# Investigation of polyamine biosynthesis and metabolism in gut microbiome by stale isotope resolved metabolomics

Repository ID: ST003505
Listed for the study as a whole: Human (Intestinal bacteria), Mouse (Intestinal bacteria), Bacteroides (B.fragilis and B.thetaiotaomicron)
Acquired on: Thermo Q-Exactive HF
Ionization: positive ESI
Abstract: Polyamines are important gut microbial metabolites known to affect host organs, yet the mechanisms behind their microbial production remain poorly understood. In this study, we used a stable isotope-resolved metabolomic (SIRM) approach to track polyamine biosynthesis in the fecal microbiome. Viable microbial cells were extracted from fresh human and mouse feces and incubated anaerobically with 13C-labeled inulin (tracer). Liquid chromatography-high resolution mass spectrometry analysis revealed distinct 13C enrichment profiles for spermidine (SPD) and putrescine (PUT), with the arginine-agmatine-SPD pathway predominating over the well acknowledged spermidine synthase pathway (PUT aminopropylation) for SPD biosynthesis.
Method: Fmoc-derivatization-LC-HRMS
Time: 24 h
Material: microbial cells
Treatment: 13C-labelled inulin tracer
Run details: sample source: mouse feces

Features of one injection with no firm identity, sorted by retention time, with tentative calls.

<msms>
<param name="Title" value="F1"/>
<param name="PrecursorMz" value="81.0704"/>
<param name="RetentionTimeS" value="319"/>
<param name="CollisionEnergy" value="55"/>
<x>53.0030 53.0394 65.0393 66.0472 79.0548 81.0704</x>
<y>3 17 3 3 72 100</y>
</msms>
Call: Precursor loses C2H4 to 53.0394. Low-mass fragments fit 79.0548 C6H7+.

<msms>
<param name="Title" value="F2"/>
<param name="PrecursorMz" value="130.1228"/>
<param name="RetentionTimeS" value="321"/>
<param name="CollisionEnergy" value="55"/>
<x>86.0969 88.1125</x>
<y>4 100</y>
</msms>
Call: C7H16NO+; most likely C7H15NO as [M+H]+. No structure assigned. The spectrum may be mixed.
Peak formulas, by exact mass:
  88.1125 = C5H14N+
Possible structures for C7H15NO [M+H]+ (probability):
  N-pentylacetamide, CCCCCNC(C)=O (0.11)
  N-(3-Methylbutyl)acetamide, CC(=O)NCCC(C)C (0.06)
  none of these (0.83)

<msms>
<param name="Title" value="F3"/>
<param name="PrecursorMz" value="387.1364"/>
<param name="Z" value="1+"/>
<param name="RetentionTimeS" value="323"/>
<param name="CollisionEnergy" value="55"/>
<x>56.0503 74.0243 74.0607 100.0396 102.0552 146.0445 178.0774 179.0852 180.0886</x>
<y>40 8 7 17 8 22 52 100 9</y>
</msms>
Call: Low-mass fragments fit 102.0552 C4H8NO2+, 100.0396 C4H6NO2+.

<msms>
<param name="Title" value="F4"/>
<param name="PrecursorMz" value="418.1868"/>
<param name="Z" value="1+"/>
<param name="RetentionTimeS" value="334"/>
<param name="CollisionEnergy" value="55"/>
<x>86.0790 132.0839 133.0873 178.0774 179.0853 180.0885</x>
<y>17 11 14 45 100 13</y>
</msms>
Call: No confident match or formula.

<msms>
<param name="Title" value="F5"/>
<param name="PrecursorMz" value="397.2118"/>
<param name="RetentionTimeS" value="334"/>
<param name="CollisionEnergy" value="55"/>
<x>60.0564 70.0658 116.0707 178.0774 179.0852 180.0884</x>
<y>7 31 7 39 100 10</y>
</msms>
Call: Best ion formula, uncertain: C23H29N2O4+. The spectrum may be mixed.
Peak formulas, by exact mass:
  179.0852 = C14H11+
  178.0774 = C14H10+•
  116.0707 = C5H10NO2+
  70.0658 = C4H8N+
Possible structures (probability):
  CN(C)CCCCC(NC(=O)OCC1c2ccccc2-c2ccccc21)C(=O)O as [M+H]+ (0.27)
  C[N+](C)(C)CCCC(NC(=O)OCC1c2ccccc2-c2ccccc21)C(=O)O as [M]+ (0.15)
  none of these (0.58)

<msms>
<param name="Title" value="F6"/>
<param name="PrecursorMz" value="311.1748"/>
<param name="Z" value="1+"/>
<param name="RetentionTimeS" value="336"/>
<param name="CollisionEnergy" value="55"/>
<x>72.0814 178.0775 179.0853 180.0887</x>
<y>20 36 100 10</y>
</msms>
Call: Tentatively NCCCCNC(=O)OCC1c2ccccc2-c2ccccc21 or a related isomer (C19H22N2O2, [M+H]+).
Peak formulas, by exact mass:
  179.0853 = C14H11+
  178.0775 = C14H10+•
  72.0814 = C4H10N+
Possible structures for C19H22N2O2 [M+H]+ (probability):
  NCCCCNC(=O)OCC1c2ccccc2-c2ccccc21 (0.46)
  none of these (0.54)

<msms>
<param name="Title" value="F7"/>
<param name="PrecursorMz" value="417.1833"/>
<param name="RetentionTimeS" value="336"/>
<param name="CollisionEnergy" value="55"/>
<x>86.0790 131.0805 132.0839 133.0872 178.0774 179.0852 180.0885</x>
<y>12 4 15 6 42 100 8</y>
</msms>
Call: No confident match or formula.

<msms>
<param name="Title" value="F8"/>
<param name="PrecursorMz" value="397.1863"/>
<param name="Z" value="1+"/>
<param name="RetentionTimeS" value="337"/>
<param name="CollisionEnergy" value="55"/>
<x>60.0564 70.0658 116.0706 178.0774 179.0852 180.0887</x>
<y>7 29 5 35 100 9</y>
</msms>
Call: Tentatively N=C(N)NCCCC(NC(=O)OCC1c2ccccc2-c2ccccc21)C(=O)O (C21H24N4O4, [M+H]+).
Peak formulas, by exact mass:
  179.0852 = C14H11+
  178.0774 = C14H10+•
  116.0706 = C5H10NO2+
  70.0658 = C4H8N+
Possible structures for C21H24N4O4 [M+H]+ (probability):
  N=C(N)NCCCC(NC(=O)OCC1c2ccccc2-c2ccccc21)C(=O)O (0.68)
  NC(N)=NCCCC(N)C(=O)OC(=O)OCC1c2ccccc2-c2ccccc21 (0.04)
  NC(=NCCCC(N)C(=O)O)NC(=O)OCC1c2ccccc2-c2ccccc21 (0.03)
  none of these (0.25)

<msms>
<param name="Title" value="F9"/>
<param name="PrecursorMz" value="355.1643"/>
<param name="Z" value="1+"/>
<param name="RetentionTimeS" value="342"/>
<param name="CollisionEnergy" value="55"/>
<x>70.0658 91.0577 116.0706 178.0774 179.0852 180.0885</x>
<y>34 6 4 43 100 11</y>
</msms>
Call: C20H23N2O4+; most likely C20H22N2O4 as [M+H]+. No structure assigned. Class: Fluorenes.
Peak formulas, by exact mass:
  179.0852 = C14H11+
  178.0774 = C14H10+•
  116.0706 = C5H10NO2+
  70.0658 = C4H8N+
Possible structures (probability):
  NCCCC(NC(=O)OCC1c2ccccc2-c2ccccc21)C(=O)O as [M+H]+ (0.17)
  NC(CCCNC(=O)OCC1c2ccccc2-c2ccccc21)C(=O)O as [M+H]+ (0.09)
  Fmoc-Pro-OH, O=C(O)C1CCCN1C(=O)OCC1c2ccccc2-c2ccccc21 as [M+NH4]+ (0.07)
  none of these (0.67)

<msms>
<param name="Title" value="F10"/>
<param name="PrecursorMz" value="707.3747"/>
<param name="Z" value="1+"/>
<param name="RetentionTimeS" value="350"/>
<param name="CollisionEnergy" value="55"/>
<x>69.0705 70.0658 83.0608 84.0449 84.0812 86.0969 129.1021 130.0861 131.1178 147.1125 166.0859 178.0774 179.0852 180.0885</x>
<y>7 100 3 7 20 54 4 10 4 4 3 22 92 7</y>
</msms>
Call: Best ion formula, uncertain: C37H51N6O8+.
Peak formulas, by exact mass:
  179.0852 = C14H11+
  178.0774 = C14H10+•
  131.1178 = C6H15N2O+
  130.0861 = C6H12NO2+
  86.0969 = C5H12N+
  84.0812 = C5H10N+
  84.0449 = C4H6NO+
  70.0658 = C4H8N+
  69.0705 = C5H9+

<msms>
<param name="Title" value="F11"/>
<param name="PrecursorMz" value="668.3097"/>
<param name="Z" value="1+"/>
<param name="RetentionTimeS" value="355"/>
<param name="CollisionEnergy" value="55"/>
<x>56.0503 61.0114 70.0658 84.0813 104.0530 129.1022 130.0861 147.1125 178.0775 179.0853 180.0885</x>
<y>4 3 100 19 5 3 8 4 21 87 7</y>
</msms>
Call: Low-mass fragments fit 130.0861 C6H12NO2+, 84.0813 C5H10N+. Often a marker: 84.0813 (lysine or pipecolate immonium); isomers are possible.

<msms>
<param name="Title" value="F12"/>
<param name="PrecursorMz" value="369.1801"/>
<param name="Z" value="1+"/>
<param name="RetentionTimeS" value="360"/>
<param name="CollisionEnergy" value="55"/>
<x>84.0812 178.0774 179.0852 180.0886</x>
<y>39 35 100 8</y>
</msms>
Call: C21H25N2O4+; most likely C21H24N2O4 as [M+H]+. No structure assigned.
Peak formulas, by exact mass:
  179.0852 = C14H11+
  178.0774 = C14H10+•
  84.0812 = C5H10N+
Possible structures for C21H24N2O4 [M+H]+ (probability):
  NC(CCCCNC(=O)OCC1c2ccccc2-c2ccccc21)C(=O)O (0.30)
  Fmoc-Lys-OH, NCCCCC(NC(=O)OCC1c2ccccc2-c2ccccc21)C(=O)O (0.27)
  none of these (0.43)

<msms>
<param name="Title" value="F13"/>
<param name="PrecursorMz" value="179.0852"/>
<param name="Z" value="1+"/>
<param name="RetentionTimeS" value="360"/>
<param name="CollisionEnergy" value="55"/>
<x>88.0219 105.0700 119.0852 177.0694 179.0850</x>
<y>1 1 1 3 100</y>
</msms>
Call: Ion formula C14H11+; adduct and structure open. May be an in-source fragment.

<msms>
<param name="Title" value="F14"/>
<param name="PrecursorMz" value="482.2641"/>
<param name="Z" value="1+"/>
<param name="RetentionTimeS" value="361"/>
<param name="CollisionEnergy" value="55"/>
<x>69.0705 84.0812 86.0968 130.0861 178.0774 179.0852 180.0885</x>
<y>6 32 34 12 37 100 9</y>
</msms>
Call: Best ion formula, uncertain: C27H36N3O5+.
Peak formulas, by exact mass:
  179.0852 = C14H11+
  178.0774 = C14H10+•
  130.0861 = C6H12NO2+
  86.0968 = C5H12N+
  84.0812 = C5H10N+
  69.0705 = C5H9+

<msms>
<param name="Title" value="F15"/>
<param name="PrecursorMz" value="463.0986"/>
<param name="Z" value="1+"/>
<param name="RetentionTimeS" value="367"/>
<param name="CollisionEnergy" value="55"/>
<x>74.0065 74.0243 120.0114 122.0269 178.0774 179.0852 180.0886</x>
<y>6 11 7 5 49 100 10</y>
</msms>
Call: Tentatively NC(CSSCC(NC(=O)OCC1c2ccccc2-c2ccccc21)C(=O)O)C(=O)O (C21H22N2O6S2, [M+H]+).
Peak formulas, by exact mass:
  122.0269 = C3H8NO2S+
  120.0114 = C3H6NO2S+
  74.0243 = C2H4NO2+
  74.0065 = C2H4NS+
Possible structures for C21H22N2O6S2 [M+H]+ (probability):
  NC(CSSCC(NC(=O)OCC1c2ccccc2-c2ccccc21)C(=O)O)C(=O)O (0.68)
  NC(CSSC(C(=O)OCC1c2ccccc2-c2ccccc21)C(N)C(=O)O)C(=O)O (0.15)
  none of these (0.17)

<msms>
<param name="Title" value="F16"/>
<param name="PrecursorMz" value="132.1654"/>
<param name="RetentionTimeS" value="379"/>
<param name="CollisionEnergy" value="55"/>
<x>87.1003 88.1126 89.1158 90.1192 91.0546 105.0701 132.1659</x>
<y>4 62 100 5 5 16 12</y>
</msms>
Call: Best ion formula, uncertain: C8H20N+. What was isolated is the M+2 isotope of that ion.

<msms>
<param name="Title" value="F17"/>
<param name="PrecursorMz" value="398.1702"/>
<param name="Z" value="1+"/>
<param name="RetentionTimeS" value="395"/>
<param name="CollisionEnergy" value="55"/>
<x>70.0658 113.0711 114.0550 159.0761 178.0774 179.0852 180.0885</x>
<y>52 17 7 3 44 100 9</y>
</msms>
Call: Tentatively Fmoc-Cit-OH, NC(=O)NCCCC(NC(=O)OCC1c2ccccc2-c2ccccc21)C(=O)O (C21H23N3O5, [M+H]+).
Peak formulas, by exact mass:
  179.0852 = C14H11+
  178.0774 = C14H10+•
  114.0550 = C5H8NO2+
  113.0711 = C5H9N2O+
  70.0658 = C4H8N+
Possible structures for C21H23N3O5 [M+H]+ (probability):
  Fmoc-Cit-OH, NC(=O)NCCCC(NC(=O)OCC1c2ccccc2-c2ccccc21)C(=O)O (0.68)
  NC(CCCNC(=O)NC(=O)OCC1c2ccccc2-c2ccccc21)C(=O)O (0.09)
  none of these (0.23)

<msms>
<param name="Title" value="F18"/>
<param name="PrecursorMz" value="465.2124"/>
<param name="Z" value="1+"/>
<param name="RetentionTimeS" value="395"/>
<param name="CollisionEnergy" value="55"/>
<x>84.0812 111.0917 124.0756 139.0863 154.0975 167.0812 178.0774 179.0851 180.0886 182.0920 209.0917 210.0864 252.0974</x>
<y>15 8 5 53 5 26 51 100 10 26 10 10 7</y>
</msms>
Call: Best ion formula, uncertain: C25H29N4O5+.
Peak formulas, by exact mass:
  252.0974 = C11H14N3O4+
  209.0917 = C10H13N2O3+
  182.0920 = C8H12N3O2+
  179.0851 = C14H11+
  178.0774 = C14H10+•
  167.0812 = C8H11N2O2+
  154.0975 = C7H12N3O+
  139.0863 = C7H11N2O+
  124.0756 = C7H10NO+
  111.0917 = C6H11N2+
  84.0812 = C5H10N+

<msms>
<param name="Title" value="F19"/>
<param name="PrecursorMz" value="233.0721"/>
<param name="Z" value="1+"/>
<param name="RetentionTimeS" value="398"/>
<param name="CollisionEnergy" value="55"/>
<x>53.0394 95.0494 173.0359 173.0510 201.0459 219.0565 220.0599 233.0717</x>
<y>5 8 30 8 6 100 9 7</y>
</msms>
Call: Probably not a sample metabolite as such: calcium adduct ion, CaC11H15NO2+.

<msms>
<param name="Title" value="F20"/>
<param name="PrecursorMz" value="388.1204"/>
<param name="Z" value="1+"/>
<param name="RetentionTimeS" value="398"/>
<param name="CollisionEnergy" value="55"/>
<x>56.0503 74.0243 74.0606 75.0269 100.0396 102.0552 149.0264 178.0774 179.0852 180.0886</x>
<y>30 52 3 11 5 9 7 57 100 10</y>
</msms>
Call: Tentatively C[S+]([O-])CCC(NC(=O)OCC1c2ccccc2-c2ccccc21)C(=O)O (C20H21NO5S, [M+H]+).
Peak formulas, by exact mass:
  179.0852 = C14H11+
  178.0774 = C14H10+•
  149.0264 = C5H9O3S+
  102.0552 = C4H8NO2+
  100.0396 = C4H6NO2+
  74.0243 = C2H4NO2+
  56.0503 = C3H6N+
Possible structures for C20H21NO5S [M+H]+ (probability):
  C[S+]([O-])CCC(NC(=O)OCC1c2ccccc2-c2ccccc21)C(=O)O (0.68)
  none of these (0.32)

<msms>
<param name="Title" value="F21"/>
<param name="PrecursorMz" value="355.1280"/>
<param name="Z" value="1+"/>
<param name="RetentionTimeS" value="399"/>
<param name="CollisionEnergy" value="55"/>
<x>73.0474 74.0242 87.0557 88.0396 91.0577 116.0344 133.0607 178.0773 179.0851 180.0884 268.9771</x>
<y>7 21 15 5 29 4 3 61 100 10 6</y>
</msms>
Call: Low-mass fragments fit 87.0557 C3H7N2O+. Tentative formulas, best first: C11H23N4O7S+, score 0.11.

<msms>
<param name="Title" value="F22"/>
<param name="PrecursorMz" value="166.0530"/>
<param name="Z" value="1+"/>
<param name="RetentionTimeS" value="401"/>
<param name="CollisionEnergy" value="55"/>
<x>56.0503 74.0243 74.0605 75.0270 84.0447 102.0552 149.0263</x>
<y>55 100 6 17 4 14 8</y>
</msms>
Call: Likely Methionine sulfoxide, C[S+]([O-])CCC(N)C(=O)O (C5H11NO3S, [M+H]+).
Peak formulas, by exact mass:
  149.0263 = C5H9O3S+
  102.0552 = C4H8NO2+ (piece *CCC(N)C(=O)O)
  74.0605 = C3H8NO+
  74.0243 = C2H4NO2+
  56.0503 = C3H6N+
Possible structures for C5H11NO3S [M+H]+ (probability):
  Methionine sulfoxide, C[S+]([O-])CCC(N)C(=O)O (0.86)
  none of these (0.14)

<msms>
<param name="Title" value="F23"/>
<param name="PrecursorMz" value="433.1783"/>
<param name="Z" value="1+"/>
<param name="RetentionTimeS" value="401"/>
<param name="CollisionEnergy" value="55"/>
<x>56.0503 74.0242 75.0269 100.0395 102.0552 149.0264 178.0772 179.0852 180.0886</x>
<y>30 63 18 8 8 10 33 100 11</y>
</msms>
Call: Low-mass fragments fit 102.0552 C4H8NO2+, 100.0395 C4H6NO2+.

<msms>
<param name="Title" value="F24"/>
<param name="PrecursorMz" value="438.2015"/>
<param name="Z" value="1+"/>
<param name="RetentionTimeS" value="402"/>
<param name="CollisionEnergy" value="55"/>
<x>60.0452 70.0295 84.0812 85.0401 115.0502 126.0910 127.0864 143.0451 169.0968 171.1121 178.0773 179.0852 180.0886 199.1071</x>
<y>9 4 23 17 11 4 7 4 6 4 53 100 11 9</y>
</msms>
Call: C24H28N3O5+; most likely C24H27N3O5 as [M+H]+. No structure assigned.
Peak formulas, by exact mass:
  199.1071 = C9H15N2O3+
  179.0852 = C14H11+
  178.0773 = C14H10+•
  169.0968 = C8H13N2O2+
  127.0864 = C6H11N2O+
  126.0910 = C7H12NO+
  115.0502 = C4H7N2O2+
  85.0401 = C3H5N2O+
  84.0812 = C5H10N+
  60.0452 = C2H6NO+

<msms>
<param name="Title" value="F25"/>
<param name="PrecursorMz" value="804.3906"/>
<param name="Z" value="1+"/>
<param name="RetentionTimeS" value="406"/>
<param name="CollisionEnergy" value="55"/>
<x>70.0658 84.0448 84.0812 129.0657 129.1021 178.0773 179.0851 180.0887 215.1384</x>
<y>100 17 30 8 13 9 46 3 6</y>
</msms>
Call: Low-mass fragments fit 129.1021 C6H13N2O+, 129.0657 C5H9N2O2+, 84.0812 C5H10N+, 84.0448 C4H6NO+. Often a marker: 84.0812 (lysine or pipecolate immonium), 84.0448 (glutamate or glutamine fragment); isomers are possible.

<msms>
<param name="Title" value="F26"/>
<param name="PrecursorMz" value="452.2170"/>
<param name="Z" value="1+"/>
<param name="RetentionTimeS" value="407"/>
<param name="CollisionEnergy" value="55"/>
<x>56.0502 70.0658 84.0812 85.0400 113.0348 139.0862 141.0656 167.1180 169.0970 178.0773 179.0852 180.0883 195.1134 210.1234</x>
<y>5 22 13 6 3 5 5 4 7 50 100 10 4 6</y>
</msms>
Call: Low-mass fragments fit 169.0970 C8H13N2O2+, 141.0656 C6H9N2O2+, 85.0400 C3H5N2O+, 84.0812 C5H10N+.

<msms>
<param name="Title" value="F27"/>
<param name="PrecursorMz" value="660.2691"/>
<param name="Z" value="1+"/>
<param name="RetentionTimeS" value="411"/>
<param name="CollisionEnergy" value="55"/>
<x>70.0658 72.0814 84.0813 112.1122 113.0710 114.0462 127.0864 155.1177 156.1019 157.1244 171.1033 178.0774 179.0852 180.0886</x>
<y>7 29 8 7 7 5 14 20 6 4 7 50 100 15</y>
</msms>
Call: Low-mass fragments fit 156.1019 C8H14NO2+, 155.1177 C8H15N2O+, 127.0864 C6H11N2O+, 113.0710 C5H9N2O+, 112.1122 C7H14N+, 84.0813 C5H10N+.

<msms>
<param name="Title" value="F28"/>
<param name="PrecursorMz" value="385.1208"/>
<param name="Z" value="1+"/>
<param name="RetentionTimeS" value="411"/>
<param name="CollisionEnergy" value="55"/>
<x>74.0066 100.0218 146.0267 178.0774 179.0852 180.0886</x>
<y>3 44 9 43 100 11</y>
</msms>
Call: C20H21N2O4S+; most likely C20H20N2O4S as [M+H]+. No structure assigned.

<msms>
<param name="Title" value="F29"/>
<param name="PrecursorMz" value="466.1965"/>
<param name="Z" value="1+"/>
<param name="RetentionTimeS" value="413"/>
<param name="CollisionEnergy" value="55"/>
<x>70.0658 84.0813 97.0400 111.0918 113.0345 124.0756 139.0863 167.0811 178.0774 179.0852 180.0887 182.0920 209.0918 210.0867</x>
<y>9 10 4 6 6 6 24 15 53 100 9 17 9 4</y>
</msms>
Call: Best ion formula, uncertain: C25H28N3O6+.
Peak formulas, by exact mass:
  210.0867 = C9H12N3O3+
  209.0918 = C10H13N2O3+
  182.0920 = C8H12N3O2+
  179.0852 = C14H11+
  178.0774 = C14H10+•
  167.0811 = C8H11N2O2+
  139.0863 = C7H11N2O+
  124.0756 = C7H10NO+
  113.0345 = C4H5N2O2+
  111.0918 = C6H11N2+
  84.0813 = C5H10N+
  70.0658 = C4H8N+
